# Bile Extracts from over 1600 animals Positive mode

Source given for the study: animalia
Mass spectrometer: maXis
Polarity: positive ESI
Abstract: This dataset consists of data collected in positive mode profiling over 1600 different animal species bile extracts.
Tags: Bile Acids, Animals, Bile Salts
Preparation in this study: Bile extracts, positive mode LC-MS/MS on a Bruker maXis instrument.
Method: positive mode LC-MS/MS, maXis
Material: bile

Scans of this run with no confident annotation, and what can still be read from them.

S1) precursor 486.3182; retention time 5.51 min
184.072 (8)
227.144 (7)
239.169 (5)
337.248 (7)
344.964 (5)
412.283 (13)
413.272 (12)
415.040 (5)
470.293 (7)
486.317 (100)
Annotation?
Best ion formula, uncertain: C22H49NO8P+. This ion alone may not settle the call.

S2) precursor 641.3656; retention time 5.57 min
141.019 (2) "C6H5O4+"
177.164 (3) "C13H21+"
199.021 (9) "C6H8NaO6+"
217.031 (2) "C6H10NaO7+"
463.314 (2) "C29H44NaO3+ loss of C6H10O6"
465.331 (28) "C29H46NaO3+ loss of C6H8O6"
466.338 (8)
483.339 (3) "C29H48NaO4+ loss of C6H6O5"
639.352 (3)
641.364 (100) "C35H54NaO9+ precursor"
What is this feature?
Likely formula C35H54O9 ([M+Na]+, ion C35H54NaO9+).
Chance of each structure for C35H54O9 [M+Na]+: CC1(C)CCC2C(=O)CC3(C)C(=CCC4C5(C)CCC(OC6OC(C(=O)O)C(O)C(O)C6O)C(C)(CO)C5CCC43C)C2C1, p=0.21; CC1(C)CCC2(O)C(=O)CC3(C)C(=CCC4C5(C)CCC(OC6OC(C(=O)O)C(O)C(O)C6O)C(C)(C)C5CCC43C)C2C1, p=0.14; other, p=0.65

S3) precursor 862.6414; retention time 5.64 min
337.252 (6) "C24H33O+"
369.276 (93) "C25H37O2+"
370.281 (25)
387.287 (100) "C25H39O3+"
388.291 (26)
405.297 (14) "C25H41O4+"
423.308 (4) "C25H43O5+"
440.335 (16) "C25H46NO5+"
441.338 (5)
445.291 (7)
Identity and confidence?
Best ion formula, uncertain: C50H88NO10+. This ion alone may not settle the call.

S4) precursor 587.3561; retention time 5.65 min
189.126 (6) "C13H17O+"
203.143 (42) "C14H19O+"
217.157 (10) "C15H21O+"
229.158 (6) "C16H21O+"
243.174 (30) "C17H23O+"
255.173 (13) "C18H23O+"
393.317 (6)
411.324 (18) "C28H43O2+ loss of C6H8O6"
412.324 (8)
587.357 (100) "C34H51O8+ precursor"
Annotation?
Best ion formula, uncertain: C34H51O8+.

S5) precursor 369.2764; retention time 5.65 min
107.085 (47) "C8H11+"
145.101 (44) "C11H13+"
147.116 (59) "C11H15+"
157.102 (48)
159.116 (51) "C12H15+"
185.133 (47) "C14H17+ loss of C11H20O2"
201.162 (51) "C15H21+ loss of C10H16O2"
211.146 (59) "C16H19+ loss of C9H18O2"
213.163 (65) "C16H21+ loss of C9H16O2"
369.275 (100) "C25H37O2+ precursor"
Identity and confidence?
Likely formula C25H40O4 ([M+H-2H2O]+, ion C25H37O2+).

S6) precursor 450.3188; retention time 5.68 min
158.082 (37) "C7H12NO3+ (*C(C)CCC(=O)NCC(=O)O)"
161.133 (31) "C12H17+"
201.163 (40) "C15H21+"
211.147 (40) "C16H19+"
215.179 (61) "C16H23+"
229.159 (36) "C16H21O+"
321.256 (71) "C24H33+ loss of C2H11NO5"
339.267 (100) "C24H35O+ loss of C2H9NO4"
414.298 (100) "C26H40NO3+ loss of 2 H2O"
415.304 (30)
Annotation?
Likely Glycoursodeoxycholic acid, CC(CCC(=O)NCC(=O)O)C1CCC2C3C(O)CC4CC(O)CCC4(C)C3CCC12C (C26H43NO5, [M+H]+). A better scan would help confirm this.
Chance of each structure for C26H43NO5 [M+H]+: Glycoursodeoxycholic acid, CC(CCC(=O)NCC(=O)O)C1CCC2C3C(O)CC4CC(O)CCC4(C)C3CCC12C, p=0.78; glycodeoxycholic acid, CC(CCC(=O)NCC(=O)O)C1CCC2C3CCC4CC(O)CCC4(C)C3CC(O)C12C, p=0.03; other, p=0.19

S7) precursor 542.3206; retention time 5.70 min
146.981 (22) "C2H5NaO4P+"
184.072 (100)
337.273 (21)
338.279 (5)
483.247 (8) "C23H41NaO7P+ loss of C3H9N"
Best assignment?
Best ion formula, uncertain: C26H50NNaO7P+.

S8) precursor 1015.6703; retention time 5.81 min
104.107 (10) "C5H14NO+"
184.073 (100) "C5H15NO4P+"
459.246 (17)
496.337 (42)
497.341 (11)
518.319 (47)
519.324 (13)
520.338 (53)
521.342 (15)
1015.674 (8) "C50H101N2O14P2+ precursor"
What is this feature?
Tentatively the lipid LPC 17:1 (C25H50NO7P, [2M+H]+). This ion alone may not settle the call.

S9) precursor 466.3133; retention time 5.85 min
158.084 (35)
199.149 (47) "C15H19+"
209.130 (45) "C16H17+"
213.163 (44) "C16H21+"
227.141 (52) "C16H19O+"
319.242 (64) "C24H31+ loss of C2H13NO6"
337.248 (100)
338.253 (33)
412.281 (90)
413.289 (32) "C23H41O6+ loss of C3H3N"
What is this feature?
Likely glycocholic acid, CC(CCC(=O)NCC(=O)O)C1CCC2C3C(O)CC4CC(O)CCC4(C)C3CC(O)C12C (C26H43NO6, [M+H]+). Class: Steroids and steroid derivatives.
Chance of each structure for C26H43NO6 [M+H]+: glycocholic acid, CC(CCC(=O)NCC(=O)O)C1CCC2C3C(O)CC4CC(O)CCC4(C)C3CC(O)C12C, p=0.87; other, p=0.13

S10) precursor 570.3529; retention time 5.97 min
104.107 (28) "C5H14NO+"
124.999 (6) "C2H6O4P+"
146.980 (10)
184.072 (100) "C5H15NO4P+"
185.079 (9) "C9H13O4+"
203.141 (8) "C14H19O+"
475.318 (15) "C25H48O6P+ loss of C5H5NO"
476.321 (8)
509.257 (28)
510.265 (12)
Which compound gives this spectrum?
Likely formula C30H52NO7P ([M+H]+, ion C30H53NO7P+). Class: Glycerophospholipids. A better scan would help confirm this.

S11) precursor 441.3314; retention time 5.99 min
109.100 (58) "C8H13+"
145.103 (47)
163.146 (43)
177.164 (86) "C13H21+"
187.145 (85)
189.161 (100)
191.141 (73)
191.178 (97) "C14H23+"
203.176 (62)
205.158 (63) "C14H21O+"
What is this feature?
Best ion formula, uncertain: C29H45O3+.

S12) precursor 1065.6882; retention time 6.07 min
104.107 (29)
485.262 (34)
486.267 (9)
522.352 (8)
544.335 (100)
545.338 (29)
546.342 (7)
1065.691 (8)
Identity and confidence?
The ion is C52H104N2NaO14P2+. Some main peaks are unassigned, so the spectrum may be mixed.

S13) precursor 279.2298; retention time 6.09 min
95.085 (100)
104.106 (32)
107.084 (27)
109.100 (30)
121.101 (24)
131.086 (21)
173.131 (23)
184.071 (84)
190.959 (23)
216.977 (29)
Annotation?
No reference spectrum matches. No formula scored well. By mass alone: 121.101 C9H13+, 95.085 C7H11+.

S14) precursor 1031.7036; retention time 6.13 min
104.107 (43) "C5H14NO+"
184.073 (67)
504.346 (10)
510.351 (79)
511.351 (21)
522.279 (15)
522.354 (100)
523.356 (33)
532.337 (11)
544.328 (30)
Annotation?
Best ion formula, uncertain: C49H106N2NaO14P2+. This ion alone may not settle the call.

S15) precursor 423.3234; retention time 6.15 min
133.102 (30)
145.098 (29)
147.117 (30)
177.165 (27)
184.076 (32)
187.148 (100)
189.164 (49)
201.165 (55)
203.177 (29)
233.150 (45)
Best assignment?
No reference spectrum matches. No formula scored well. By mass alone: 147.117 C11H15+, 133.102 C10H13+.

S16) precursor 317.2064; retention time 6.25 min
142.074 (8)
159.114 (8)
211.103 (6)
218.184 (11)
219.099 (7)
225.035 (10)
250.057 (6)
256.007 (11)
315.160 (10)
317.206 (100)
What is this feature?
Best ion formula, uncertain: C18H30NaO3+. A better scan would help confirm this.

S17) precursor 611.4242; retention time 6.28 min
184.075 (11)
317.114 (5)
317.205 (100) "C18H30NaO3+"
318.210 (11)
319.214 (10)
475.307 (8) "C28H43O6+ loss of C8H17Na"
476.329 (4)
Best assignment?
Best ion formula, uncertain: C36H60NaO6+. This ion alone may not settle the call.

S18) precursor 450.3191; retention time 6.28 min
147.116 (27) "C11H15+"
149.132 (29) "C11H17+"
158.082 (32) "C7H12NO3+ (*C(C)CCC(=O)NCC(=O)O)"
161.131 (36) "C12H17+"
201.167 (42)
215.179 (59) "C16H23+"
229.194 (38) "C17H25+"
321.256 (54) "C24H33+ loss of C2H11NO5"
339.265 (100) "C24H35O+ loss of C2H9NO4"
414.297 (84) "C26H40NO3+ loss of 2 H2O"
What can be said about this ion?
Likely Glycoursodeoxycholic acid, CC(CCC(=O)NCC(=O)O)C1CCC2C3C(O)CC4CC(O)CCC4(C)C3CCC12C (C26H43NO5, [M+H]+).
Chance of each structure for C26H43NO5 [M+H]+: Glycoursodeoxycholic acid, CC(CCC(=O)NCC(=O)O)C1CCC2C3C(O)CC4CC(O)CCC4(C)C3CCC12C, p=0.80; glycodeoxycholic acid, CC(CCC(=O)NCC(=O)O)C1CCC2C3CCC4CC(O)CCC4(C)C3CC(O)C12C, p=0.03; other, p=0.17

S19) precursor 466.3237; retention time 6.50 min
98.984 (39) "H4O4P+"
209.134 (23) "C16H17+"
213.164 (29) "C16H21+"
294.315 (100) "C20H40N+ loss of C3H9O6P"
295.319 (35)
312.324 (23) "C20H42NO+ loss of C3H7O5P"
319.244 (29)
337.250 (36) "C17H38O4P+ loss of C6H11NO2"
412.284 (37) "C19H43NO6P+ loss of C4H6"
429.295 (66)
Identity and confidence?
Best ion formula, uncertain: C23H49NO6P+. A better scan would help confirm this.

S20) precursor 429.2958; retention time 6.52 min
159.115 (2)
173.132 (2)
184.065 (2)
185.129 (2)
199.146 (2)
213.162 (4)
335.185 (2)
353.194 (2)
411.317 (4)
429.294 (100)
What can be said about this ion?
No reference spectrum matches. No formula scored well.

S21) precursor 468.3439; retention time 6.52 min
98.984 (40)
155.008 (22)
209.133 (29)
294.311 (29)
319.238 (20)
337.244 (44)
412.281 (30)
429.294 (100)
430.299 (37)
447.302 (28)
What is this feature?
Best ion formula, uncertain: C23H51NO6P+.

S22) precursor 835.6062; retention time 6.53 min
184.072 (6)
429.296 (100)
430.301 (33)
431.309 (6) "C25H44NaO4+"
447.306 (15)
What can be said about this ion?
Best ion formula, uncertain: C50H84NaO8+.

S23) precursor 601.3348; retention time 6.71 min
98.984 (7) "H4O4P+"
155.009 (19) "C3H8O5P+"
261.036 (7) "C6H14O9P+"
341.303 (100) "C21H41O3+"
342.307 (26)
343.311 (4)
What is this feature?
Likely the lipid LPI 18:0 (C27H53O12P, [M+H]+).

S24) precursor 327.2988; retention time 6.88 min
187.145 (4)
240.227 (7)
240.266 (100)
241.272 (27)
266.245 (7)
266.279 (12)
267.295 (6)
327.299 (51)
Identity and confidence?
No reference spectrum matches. Tentative formulas, best first: C19H39N2O2+ (score 0.21, explains 49%).

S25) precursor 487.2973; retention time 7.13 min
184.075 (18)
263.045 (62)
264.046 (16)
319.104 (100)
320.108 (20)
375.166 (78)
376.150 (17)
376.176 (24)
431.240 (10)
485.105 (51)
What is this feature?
Best ion formula, uncertain: C29H44O4P+. A better scan would help confirm this. Some main peaks are unassigned, so the spectrum may be mixed.

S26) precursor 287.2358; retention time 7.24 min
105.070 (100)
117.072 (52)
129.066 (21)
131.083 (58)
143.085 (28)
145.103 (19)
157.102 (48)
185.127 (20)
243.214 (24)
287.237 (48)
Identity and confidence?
Best ion formula, uncertain: C20H31O+. A better scan would help confirm this. Some main peaks are unassigned, so the spectrum may be mixed.

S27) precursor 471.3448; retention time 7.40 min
149.133 (32) "C11H17+"
159.116 (37) "C12H15+"
161.134 (25) "C12H17+"
173.129 (37)
175.149 (36) "C13H19+"
177.164 (49) "C13H21+"
199.148 (100) "C15H19+"
203.144 (68) "C14H19O+"
217.158 (39) "C15H21O+"
231.135 (33)
Annotation?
Likely formula C30H46O4 ([M+H]+, ion C30H47O4+).

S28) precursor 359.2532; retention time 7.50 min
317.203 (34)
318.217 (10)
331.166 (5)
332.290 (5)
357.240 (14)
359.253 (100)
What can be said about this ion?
Best ion formula, uncertain: C21H36NaO3+. A better scan would help confirm this.

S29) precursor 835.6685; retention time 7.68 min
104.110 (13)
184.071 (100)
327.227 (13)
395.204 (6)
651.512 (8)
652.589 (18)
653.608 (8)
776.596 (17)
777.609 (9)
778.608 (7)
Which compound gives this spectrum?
Best ion formula, uncertain: C49H92N2O6P+. Some main peaks are unassigned, so the spectrum may be mixed.

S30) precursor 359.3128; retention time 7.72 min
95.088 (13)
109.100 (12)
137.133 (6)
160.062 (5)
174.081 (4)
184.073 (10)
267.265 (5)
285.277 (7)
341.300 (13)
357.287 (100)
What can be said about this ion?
The ion is C21H43O4+. Some main peaks are unassigned, so the spectrum may be mixed.

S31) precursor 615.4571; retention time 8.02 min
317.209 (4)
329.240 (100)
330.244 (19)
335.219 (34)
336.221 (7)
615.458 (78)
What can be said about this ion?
Best ion formula, uncertain: C36H64NaO6+. A better scan would help confirm this. Some main peaks are unassigned, so the spectrum may be mixed.

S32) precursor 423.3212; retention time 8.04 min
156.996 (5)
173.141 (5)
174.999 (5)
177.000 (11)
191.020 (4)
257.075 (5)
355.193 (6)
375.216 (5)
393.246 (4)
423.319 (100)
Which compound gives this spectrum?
The ion is C27H44NaO2+. This ion alone may not settle the call.

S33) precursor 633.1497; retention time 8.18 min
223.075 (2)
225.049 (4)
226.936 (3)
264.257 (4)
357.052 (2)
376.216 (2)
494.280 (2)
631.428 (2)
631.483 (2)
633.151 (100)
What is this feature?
Reads as siloxane background ion. A better scan would help confirm this.

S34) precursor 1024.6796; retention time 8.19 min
252.266 (7)
264.267 (100) "C18H34N+"
265.271 (19)
282.278 (15) "C18H36NO+"
283.286 (4)
502.506 (11)
503.511 (4)
520.410 (5)
520.505 (66)
521.507 (29)
Best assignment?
[M+H]+ of C52H97NO18; a weak lead is iGb3Cer d18:1/16:0, CCCCCCCCCCCCCC=CC(O)C(COC1OC(CO)C(OC2OC(CO)C(O)C(OC3OC(CO)C(O)C(O)C3O)C2O)C(O)C1O)NC(=O)CCCCCCCCCCCCCCC or something close to it.
Chance of each structure for C52H97NO18 [M+H]+: CCCCCCCCCCCCCC=CC(O)C(COC1OC(CO)C(OC2OC(CO)C(OC3OC(CO)C(O)C(O)C3O)C(O)C2O)C(O)C1O)NC(=O)CCCCCCCCCCCCCCC, p=0.20; iGb3Cer d18:1/16:0, CCCCCCCCCCCCCC=CC(O)C(COC1OC(CO)C(OC2OC(CO)C(O)C(OC3OC(CO)C(O)C(O)C3O)C2O)C(O)C1O)NC(=O)CCCCCCCCCCCCCCC, p=0.10; CCCCCCCCCCCCCC=CC(O)C(COC1OC(COC2OC(COC3OC(CO)C(O)C(O)C3O)C(O)C(O)C2O)C(O)C(O)C1O)NC(=O)CCCCCCCCCCCCCCC, p=0.06; other, p=0.64
